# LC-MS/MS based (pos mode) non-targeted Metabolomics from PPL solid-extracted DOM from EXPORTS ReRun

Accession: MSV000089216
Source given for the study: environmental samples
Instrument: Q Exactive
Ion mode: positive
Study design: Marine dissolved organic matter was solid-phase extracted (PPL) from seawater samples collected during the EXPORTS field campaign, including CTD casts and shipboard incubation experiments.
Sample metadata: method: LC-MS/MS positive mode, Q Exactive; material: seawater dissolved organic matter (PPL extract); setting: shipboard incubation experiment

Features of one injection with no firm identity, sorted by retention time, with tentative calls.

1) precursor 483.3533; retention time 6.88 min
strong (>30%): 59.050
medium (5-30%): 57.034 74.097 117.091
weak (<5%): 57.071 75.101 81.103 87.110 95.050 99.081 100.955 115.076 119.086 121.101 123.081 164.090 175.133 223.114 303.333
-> Likely PPG (8), CC(O)COC(C)COC(C)COC(C)COC(C)COC(C)COC(C)COC(C)CO or a close isomer (C24H50O9, [M+H]+). Class: Organooxygen compounds.
Peaks:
- 57.034 C3H5O+
- 59.050 C3H7O+
- 117.091 C6H13O2+
Candidates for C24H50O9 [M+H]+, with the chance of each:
- PPG (8), CC(O)COC(C)COC(C)COC(C)COC(C)COC(C)COC(C)COC(C)CO: 0.43
- CC(O)COC(C)COC(C)COC(C)COCC(C)OCC(C)OCC(C)OCC(C)O: 0.06
- other: 0.51

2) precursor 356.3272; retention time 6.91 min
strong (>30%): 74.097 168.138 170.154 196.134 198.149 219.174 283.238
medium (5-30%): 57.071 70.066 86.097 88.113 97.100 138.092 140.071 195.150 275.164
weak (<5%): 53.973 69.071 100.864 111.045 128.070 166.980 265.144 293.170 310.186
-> Small ions: 170.154 C10H20NO+, 140.071 C7H10NO2+, 138.092 C8H12NO+, 88.113 C5H14N+, 86.097 C5H12N+, 74.097 C4H12N+, 70.066 C4H8N+.

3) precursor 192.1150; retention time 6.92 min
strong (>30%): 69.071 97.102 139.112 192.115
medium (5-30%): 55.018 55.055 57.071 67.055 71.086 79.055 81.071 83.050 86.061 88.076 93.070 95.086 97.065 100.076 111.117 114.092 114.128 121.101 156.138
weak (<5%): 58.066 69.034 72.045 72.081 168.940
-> Tentative composition C9H19ClNO+. The call may need more than this one scan.
Peaks:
- 55.018 C3H3O+
- 55.055 C4H7+
- 57.071 C4H9+
- 58.066 C3H8N+
- 67.055 C5H7+
- 69.034 C4H5O+
- 69.071 C5H9+
- 71.086 C5H11+
- 72.045 C3H6NO+
- 72.081 C4H10N+
- 79.055 C6H7+
- 81.071 C6H9+
- 83.050 C5H7O+
- 86.061 C4H8NO+
- 88.076 C4H10NO+
- 93.070 C7H9+ (C2H10ClNO lost)
- 95.086 C7H11+ (C2H8ClNO lost)
- 97.065 C6H9O+ (C3H10ClN lost)
- 97.102 C7H13+ (C2H6ClNO lost)
- 100.076 C5H10NO+ (C4H9Cl lost)
- 111.117 C8H15+ (CH4ClNO lost)
- 114.092 C6H12NO+ (C3H7Cl lost)
- 114.128 C7H16N+ (C2H3ClO lost)
- 156.138 C9H18NO+ (HCl lost)
- 192.115 C9H19ClNO+ (precursor)
Candidates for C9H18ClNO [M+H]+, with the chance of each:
- N-(4-chlorobutyl)pentanamide, CCCCC(=O)NCCCCCl: 0.31
- N-(4-chlorobutyl)-3-methylbutanamide, CC(C)CC(=O)NCCCCCl: 0.13
- other: 0.56

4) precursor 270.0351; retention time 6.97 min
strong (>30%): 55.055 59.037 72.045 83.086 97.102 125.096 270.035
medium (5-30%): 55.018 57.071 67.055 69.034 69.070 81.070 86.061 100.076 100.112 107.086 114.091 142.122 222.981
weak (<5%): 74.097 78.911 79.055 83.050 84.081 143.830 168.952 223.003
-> Formula candidates: C12H13ClNO2S+ (score 0.72, explains 69%). The first would be C12H12ClNO2S as [M+H]+. If C12H13ClNO2S+: peaks explained: 107.086 C8H11+, 100.076 C5H10NO+, 86.061 C4H8NO+, 84.081 C5H10N+, 83.086 C6H11+, 83.050 C5H7O+, 81.070 C6H9+, 79.055 C6H7+, 72.045 C3H6NO+, 69.070 C5H9+, 69.034 C4H5O+, 67.055 C5H7+, 57.071 C4H9+, 55.055 C4H7+, 55.018 C3H3O+.

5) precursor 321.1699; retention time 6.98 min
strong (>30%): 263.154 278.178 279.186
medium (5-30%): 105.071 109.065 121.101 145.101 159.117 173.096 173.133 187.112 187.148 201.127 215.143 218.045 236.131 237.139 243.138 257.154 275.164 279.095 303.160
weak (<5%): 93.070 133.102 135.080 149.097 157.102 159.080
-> Ion C18H25O5+, likely [M+H]+ of C18H24O5; structure open. Some main peaks are unassigned, so the spectrum may be mixed.

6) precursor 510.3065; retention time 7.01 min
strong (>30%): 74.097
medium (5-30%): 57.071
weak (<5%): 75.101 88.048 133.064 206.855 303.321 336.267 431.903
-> Small ions: 74.097 C4H12N+. Formula candidates: C27H44NO8+ (score 0.44, explains 50%).

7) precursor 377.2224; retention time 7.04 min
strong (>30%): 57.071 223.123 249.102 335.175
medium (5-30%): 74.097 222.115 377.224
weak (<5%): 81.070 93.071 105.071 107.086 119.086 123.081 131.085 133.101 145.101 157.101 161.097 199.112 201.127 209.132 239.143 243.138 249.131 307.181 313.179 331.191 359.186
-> Tentative composition C24H29N2O2+.
Peaks:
- 57.071 C4H9+
- 74.097 C4H12N+
- 223.123 C15H15N2+
- 249.102 C16H13N2O+
- 377.224 C24H29N2O2+ (precursor)

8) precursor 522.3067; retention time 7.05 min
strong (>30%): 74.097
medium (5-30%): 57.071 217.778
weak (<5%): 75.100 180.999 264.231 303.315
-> Tentative composition C28H44NO8+.
Peaks:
- 57.071 C4H9+
- 74.097 C4H12N+

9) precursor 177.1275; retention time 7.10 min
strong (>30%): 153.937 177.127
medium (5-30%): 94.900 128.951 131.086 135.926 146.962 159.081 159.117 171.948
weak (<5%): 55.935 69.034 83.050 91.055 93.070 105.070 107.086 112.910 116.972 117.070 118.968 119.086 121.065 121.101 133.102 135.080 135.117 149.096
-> Ion C12H17O+, likely [M+H]+ of C12H16O; structure open.

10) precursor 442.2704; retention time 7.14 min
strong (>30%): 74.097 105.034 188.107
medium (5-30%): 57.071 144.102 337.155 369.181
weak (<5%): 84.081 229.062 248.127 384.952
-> Formula candidates: C25H36N3O4+ (score 0.87, explains 71%). The first would be C25H35N3O4 as [M+H]+. If C25H36N3O4+: fragment formulas: 369.181 C21H25N2O4+, 188.107 C12H14NO+, 144.102 C7H14NO2+, 105.034 C7H5O+, 84.081 C5H10N+, 74.097 C4H12N+, 57.071 C4H9+.

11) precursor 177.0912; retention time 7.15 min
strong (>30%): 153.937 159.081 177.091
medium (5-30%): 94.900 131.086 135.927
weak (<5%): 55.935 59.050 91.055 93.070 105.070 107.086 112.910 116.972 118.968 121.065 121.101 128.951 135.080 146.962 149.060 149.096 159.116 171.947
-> Ion C11H13O2+, likely [M+H]+ of C11H12O2; structure open.
Peaks:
- 131.086 C10H11+ (CH2O2 lost)
- 159.081 C11H11O+ (H2O lost)
- 177.091 C11H13O2+ (precursor)

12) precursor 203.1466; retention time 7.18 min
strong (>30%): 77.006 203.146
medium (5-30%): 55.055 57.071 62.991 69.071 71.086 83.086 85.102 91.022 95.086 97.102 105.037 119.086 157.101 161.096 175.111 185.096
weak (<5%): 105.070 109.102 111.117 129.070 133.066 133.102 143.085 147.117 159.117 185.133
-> Tentative composition C11H23OS+.
Peaks:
- 55.055 C4H7+
- 57.071 C4H9+
- 62.991 CH3OS+
- 69.071 C5H9+
- 71.086 C5H11+
- 77.006 C2H5OS+
- 83.086 C6H11+
- 85.102 C6H13+
- 91.022 C3H7OS+
- 95.086 C7H11+
- 97.102 C7H13+
- 105.037 C4H9OS+ (C7H14 lost)
- 109.102 C8H13+ (C3H10OS lost)
- 111.117 C8H15+ (C3H8OS lost)
- 203.146 C11H23OS+ (precursor)
Candidates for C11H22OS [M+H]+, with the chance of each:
- CCCCCCCCCCC=S=O (in silico): 0.17
- other: 0.83

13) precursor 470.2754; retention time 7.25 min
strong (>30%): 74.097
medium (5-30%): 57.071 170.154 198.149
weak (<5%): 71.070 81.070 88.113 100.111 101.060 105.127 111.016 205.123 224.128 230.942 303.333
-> Formula candidates: C24H40NO8+ (score 0.70, explains 61%). If C24H40NO8+: main product ions: 198.149 C11H20NO2+, 170.154 C10H20NO+, 57.071 C4H9+.

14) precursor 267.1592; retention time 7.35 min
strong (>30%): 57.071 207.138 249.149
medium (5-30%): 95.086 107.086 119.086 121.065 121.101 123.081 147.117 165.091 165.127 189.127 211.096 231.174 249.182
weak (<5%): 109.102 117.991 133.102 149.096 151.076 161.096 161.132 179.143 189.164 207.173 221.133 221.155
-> Ion C15H23O4+, likely [M+H]+ of C15H22O4; structure open.
Peaks:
- 57.071 C4H9+
- 95.086 C7H11+
- 107.086 C8H11+
- 119.086 C9H11+
- 121.065 C8H9O+
- 121.101 C9H13+
- 123.081 C8H11O+
- 147.117 C11H15+
- 151.076 C9H11O2+
- 161.132 C12H17+
- 165.091 C10H13O2+
- 165.127 C11H17O+
- 179.143 C12H19O+ (C3H4O3 lost)
- 189.127 C13H17O+ (C2H6O3 lost)
- 189.164 C14H21+ (CH2O4 lost)
- 207.138 C13H19O2+ (C2H4O2 lost)
- 211.096 C11H15O4+ (C4H8 lost)
- 221.155 C14H21O2+ (CH2O2 lost)
- 249.149 C15H21O3+ (H2O lost)

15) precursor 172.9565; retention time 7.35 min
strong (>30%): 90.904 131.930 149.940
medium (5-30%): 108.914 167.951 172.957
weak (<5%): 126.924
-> Reads as inorganic or metal-containing ion.

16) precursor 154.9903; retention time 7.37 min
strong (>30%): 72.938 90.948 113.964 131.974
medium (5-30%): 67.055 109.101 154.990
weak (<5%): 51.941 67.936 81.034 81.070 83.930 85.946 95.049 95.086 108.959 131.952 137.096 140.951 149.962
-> Reads as inorganic or metal-containing ion.

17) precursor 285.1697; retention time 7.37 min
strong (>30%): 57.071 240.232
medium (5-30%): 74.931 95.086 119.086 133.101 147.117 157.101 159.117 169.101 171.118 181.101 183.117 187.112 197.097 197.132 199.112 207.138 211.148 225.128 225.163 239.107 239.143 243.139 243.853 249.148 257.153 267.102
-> The ion is C15H25O5+. This ion alone may not settle the call.

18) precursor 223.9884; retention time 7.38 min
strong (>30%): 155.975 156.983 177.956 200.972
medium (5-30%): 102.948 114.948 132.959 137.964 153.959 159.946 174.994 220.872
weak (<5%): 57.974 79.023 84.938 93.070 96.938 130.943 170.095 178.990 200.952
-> Reads as inorganic or metal-containing ion.

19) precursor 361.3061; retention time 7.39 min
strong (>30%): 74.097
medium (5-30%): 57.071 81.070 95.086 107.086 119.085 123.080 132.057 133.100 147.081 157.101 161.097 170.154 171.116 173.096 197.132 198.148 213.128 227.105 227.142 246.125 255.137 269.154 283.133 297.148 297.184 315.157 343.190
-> Small ions: 170.154 C10H20NO+, 147.081 C10H11O+, 123.080 C8H11O+, 107.086 C8H11+, 95.086 C7H11+, 81.070 C6H9+, 74.097 C4H12N+. Formula candidates: C19H41N2O4+ (score 0.10, explains 32%).
